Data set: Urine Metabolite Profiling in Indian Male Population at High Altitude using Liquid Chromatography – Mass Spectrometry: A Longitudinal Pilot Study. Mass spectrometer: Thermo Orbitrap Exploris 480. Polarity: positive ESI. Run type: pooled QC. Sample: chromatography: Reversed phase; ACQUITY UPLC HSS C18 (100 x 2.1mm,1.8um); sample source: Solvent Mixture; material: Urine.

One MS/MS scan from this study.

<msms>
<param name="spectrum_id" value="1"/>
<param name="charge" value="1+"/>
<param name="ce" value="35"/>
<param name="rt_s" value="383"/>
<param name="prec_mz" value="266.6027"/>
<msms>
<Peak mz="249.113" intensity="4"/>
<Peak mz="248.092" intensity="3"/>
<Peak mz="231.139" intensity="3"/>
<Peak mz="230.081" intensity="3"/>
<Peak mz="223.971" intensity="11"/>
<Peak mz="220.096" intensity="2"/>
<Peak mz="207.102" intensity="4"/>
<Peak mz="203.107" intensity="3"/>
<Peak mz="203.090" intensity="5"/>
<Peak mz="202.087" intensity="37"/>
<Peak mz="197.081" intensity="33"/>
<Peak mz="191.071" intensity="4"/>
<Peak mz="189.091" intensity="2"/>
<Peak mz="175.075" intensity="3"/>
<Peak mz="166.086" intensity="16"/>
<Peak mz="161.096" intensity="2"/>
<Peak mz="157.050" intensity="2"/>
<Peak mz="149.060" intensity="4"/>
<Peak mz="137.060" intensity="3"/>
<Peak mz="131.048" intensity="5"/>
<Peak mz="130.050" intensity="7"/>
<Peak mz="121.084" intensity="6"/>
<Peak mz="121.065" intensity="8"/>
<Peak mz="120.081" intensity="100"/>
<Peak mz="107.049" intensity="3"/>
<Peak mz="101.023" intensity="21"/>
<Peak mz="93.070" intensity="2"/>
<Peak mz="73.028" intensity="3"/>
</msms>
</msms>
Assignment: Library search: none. No formula scored well.
